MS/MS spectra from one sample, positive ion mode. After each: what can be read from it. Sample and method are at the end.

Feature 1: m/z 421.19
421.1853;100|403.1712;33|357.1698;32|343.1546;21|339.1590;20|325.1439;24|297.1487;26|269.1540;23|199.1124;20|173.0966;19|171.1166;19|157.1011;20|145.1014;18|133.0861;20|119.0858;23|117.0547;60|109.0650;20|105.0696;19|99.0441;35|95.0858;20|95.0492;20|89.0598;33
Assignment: Small ions: 171.1166 C13H15+, 157.1011 C12H13+, 145.1014 C11H13+, 133.0861 C6H13O3+, 119.0858 C9H11+, 117.0547 C5H9O3+, 109.0650 C7H9O+, 105.0696 C8H9+, 99.0441 C5H7O2+, 95.0858 C7H11+, 95.0492 C6H7O+, 89.0598 C4H9O2+. Possible markers: 133.0861 (polyethylene glycol unit), 89.0598 (polyethylene glycol unit). No formula scored well. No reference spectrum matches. tR 6.6 min.

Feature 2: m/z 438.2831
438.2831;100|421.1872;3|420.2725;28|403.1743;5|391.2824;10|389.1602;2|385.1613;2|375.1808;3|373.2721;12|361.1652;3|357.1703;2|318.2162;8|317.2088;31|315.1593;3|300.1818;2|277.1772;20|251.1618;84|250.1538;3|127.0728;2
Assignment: No formula scored well. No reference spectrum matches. tR 6.6 min.

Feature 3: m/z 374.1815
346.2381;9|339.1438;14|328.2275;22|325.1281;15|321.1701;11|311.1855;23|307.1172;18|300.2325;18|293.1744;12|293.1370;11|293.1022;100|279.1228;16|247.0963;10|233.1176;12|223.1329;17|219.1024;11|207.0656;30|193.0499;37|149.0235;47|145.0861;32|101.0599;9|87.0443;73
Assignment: Small ions: 145.0861 C7H13O3+, 101.0599 C5H9O2+, 87.0443 C4H7O2+. No formula scored well. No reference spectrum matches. tR 6.6 min.

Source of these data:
Source given for the study: environmental samples
Mass spectrometer: Q Exactive
Preparation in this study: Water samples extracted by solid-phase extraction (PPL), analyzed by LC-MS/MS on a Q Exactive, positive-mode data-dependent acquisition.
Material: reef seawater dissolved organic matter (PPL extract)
Extract: solid-phase extraction (PPL)
Setting: coral reef, Moorea
Project: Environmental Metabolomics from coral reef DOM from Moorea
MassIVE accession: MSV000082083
